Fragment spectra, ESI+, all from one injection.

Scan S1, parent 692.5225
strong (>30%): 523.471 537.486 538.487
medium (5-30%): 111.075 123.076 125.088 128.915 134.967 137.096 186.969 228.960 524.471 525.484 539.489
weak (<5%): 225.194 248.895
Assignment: C37H75NO8P+; most likely C37H74NO8P as [M+H]+. No structure assigned. Class: Glycerophospholipids. Estimated probability 0.90. Retention time: 5.3 min.
Ranked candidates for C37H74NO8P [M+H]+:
  CCCCCCCCCCCCCCCC(=O)OCC(COP(=O)(O)OCCNC)OC(=O)CCCCCCCCCCCCCC, p=0.09
  CCCCCCCCCCCCCCCC(=O)OC(COC(=O)CCCCCCCCCCCCCC)COP(=O)(O)OCCNC, p=0.06
  other, p=0.85
Peak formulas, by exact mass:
  137.096 C9H13O+
  523.471 C33H63O4+
  524.471 C32H62NO4+
  525.484 C33H65O4+
  537.486 C34H65O4+

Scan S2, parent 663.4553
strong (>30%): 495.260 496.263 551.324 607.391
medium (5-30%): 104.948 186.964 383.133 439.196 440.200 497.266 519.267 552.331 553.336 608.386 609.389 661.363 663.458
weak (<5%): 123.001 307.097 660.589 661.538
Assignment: Tentative composition C42H64O4P+. Another ion of the same compound would help confirm this. Some main peaks are unassigned, so the spectrum may be mixed. Retention time: 8.2 min.

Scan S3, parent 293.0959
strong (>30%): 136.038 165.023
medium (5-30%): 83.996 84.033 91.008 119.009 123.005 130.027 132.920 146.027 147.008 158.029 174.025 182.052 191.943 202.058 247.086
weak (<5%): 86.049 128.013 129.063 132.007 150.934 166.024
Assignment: No confident formula. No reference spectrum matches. Retention time: 1.1 min.

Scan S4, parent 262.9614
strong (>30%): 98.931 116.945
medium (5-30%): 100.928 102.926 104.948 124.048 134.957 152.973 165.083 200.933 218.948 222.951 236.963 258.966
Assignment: Likely inorganic or metal-containing ion. Estimated probability 0.80. Retention time: 9.6 min.

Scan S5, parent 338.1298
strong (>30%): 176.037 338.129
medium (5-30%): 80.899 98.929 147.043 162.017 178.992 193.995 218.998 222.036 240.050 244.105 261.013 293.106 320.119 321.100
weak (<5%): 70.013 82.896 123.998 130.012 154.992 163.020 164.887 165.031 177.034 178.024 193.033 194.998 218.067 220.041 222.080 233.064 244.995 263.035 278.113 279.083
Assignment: Neutral losses: H2O to 320.119, CH3NO to 293.106. No confident formula. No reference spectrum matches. Retention time: 0.3 min.

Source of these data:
Source: Pseudomonas fluorescens
MS platform: impact HD
Strain: DSM 106121
Extract: water
Setting: growth temperature 28 C
Medium: DSMZ medium 514
Title: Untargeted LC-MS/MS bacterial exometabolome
